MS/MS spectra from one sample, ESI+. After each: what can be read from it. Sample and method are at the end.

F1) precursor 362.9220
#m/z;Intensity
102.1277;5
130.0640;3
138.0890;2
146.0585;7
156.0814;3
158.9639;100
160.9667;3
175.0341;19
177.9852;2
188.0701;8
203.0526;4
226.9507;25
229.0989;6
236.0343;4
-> Reads as inorganic or metal-containing ion. A better scan would help confirm this. Retention time: 92 s.

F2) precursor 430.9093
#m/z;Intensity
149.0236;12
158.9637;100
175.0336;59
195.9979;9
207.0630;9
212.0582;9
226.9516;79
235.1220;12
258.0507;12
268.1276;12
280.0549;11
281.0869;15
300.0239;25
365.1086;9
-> Reads as inorganic or metal-containing ion. A better scan would help confirm this. Retention time: 93 s.

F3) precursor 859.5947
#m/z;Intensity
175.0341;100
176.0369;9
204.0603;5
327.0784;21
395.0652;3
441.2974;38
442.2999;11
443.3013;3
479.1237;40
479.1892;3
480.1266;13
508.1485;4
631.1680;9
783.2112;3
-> The ion is C52H84NaO8+. A better scan would help confirm this. Retention time: 94 s.
Peak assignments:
- 175.0341 C8H8NaO3+
Structure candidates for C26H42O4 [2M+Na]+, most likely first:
- Diisononyl phthalate, CC(C)CCCCCCOC(=O)c1ccccc1C(=O)OCCCCCCC(C)C (0.29)
- Dinonyl phthalate, CCCCCCCCCOC(=O)c1ccccc1C(=O)OCCCCCCCCC (0.05)
- bis(2-ethylheptyl) benzene-1,2-dicarboxylate, CCCCCC(CC)COC(=O)c1ccccc1C(=O)OCC(CC)CCCCC (0.04)
- bis(2,6-dimethylheptyl) benzene-1,2-dicarboxylate, CC(C)CCCC(C)COC(=O)c1ccccc1C(=O)OCC(C)CCCC(C)C (0.04)
- Di(2,6-dimethyl-4-heptyl) phthalate, CC(C)CC(CC(C)C)OC(=O)c1ccccc1C(=O)OC(CC(C)C)CC(C)C (0.03)
- other (0.55)

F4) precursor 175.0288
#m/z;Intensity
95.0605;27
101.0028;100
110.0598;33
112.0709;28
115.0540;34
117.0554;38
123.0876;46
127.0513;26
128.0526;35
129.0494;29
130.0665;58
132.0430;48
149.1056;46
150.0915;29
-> Low-mass fragments fit 115.0540 C9H7+, 95.0605 C5H7N2+. Formula: undetermined. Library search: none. Retention time: 97 s.

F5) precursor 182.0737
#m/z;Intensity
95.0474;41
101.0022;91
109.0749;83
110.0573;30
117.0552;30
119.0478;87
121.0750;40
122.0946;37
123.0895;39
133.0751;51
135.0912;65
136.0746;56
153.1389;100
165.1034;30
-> Formula: undetermined. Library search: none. Retention time: 107 s.

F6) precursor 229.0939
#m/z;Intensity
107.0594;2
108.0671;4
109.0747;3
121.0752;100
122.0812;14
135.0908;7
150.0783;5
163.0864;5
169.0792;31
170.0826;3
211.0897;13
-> Ion formula probably C13H13N2O2+. Retention time: 110 s.
Peak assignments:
- 163.0864 C9H11N2O+ (C4H2O lost)
- 121.0752 C7H9N2+ (C6H4O2 lost)

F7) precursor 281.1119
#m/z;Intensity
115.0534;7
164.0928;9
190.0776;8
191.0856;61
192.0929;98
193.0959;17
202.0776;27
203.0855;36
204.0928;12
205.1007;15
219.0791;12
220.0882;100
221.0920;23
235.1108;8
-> The ion is C13H17N2O5+. A better scan would help confirm this. Much of the strong signal is not assigned to this ion. Retention time: 112 s.

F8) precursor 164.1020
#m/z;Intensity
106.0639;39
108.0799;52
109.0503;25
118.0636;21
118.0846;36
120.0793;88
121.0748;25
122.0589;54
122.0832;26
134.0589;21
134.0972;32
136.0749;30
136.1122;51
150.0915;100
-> Low-mass fragments fit 118.0846 C5H12NO2+. Formula: undetermined. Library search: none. Retention time: 115 s.

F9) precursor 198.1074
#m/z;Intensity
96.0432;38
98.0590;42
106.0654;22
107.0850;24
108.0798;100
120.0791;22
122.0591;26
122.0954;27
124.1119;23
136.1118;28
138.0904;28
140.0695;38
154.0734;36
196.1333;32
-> Low-mass fragments fit 136.1118 C9H14N+, 124.1119 C8H14N+. Formula: undetermined. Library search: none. Retention time: 226 s.

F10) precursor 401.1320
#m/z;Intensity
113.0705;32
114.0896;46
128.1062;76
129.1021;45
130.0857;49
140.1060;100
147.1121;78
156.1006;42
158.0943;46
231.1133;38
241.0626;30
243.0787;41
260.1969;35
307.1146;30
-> Candidate ion formulas, none certain: C20H21N2O7+ 0.20. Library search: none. Retention time: 236 s.

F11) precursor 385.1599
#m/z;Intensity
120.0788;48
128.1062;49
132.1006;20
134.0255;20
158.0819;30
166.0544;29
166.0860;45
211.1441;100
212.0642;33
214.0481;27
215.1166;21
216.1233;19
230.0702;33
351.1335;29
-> Formula: undetermined. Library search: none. Retention time: 242 s.

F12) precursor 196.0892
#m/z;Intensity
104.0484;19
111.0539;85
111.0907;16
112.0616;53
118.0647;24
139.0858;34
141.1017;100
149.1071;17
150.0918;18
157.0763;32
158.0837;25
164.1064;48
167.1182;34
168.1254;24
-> Formula: undetermined. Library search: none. Retention time: 245 s.

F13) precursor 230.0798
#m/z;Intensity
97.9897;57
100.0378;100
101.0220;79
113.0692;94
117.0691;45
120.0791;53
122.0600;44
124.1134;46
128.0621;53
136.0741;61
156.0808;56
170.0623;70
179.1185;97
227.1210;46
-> Neutral losses: C2H2O3 to 156.0808. Formula: undetermined. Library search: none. Retention time: 247 s.

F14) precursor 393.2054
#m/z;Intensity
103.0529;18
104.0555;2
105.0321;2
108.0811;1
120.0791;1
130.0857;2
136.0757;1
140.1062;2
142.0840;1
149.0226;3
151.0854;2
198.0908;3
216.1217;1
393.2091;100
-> Low-mass fragments fit 108.0811 C7H10N+. Formula: undetermined. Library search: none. Retention time: 252 s.

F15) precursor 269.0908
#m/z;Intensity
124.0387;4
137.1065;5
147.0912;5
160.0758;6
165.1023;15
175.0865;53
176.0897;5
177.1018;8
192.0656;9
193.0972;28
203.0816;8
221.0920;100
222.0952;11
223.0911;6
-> Candidate ion formulas, none certain: C15H13N2O3+ 0.64. Assuming C15H13N2O3+: fragments: 203.0816 C11H11N2O2+, 192.0656 C10H10NO3+, 160.0758 C10H10NO+. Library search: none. Retention time: 255 s.

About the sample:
Sample origin: Photorhabdus or Xenorhabdus
Acquired on: impact
Preparation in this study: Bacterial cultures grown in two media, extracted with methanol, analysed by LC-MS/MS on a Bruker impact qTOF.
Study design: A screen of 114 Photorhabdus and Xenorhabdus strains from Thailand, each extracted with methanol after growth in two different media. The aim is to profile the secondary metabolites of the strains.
Extract: methanol
Method: Bruker impact qTOF LC-MS/MS
Material: bacterial culture extract
Project: PhotoXeno Thai screen
Keywords: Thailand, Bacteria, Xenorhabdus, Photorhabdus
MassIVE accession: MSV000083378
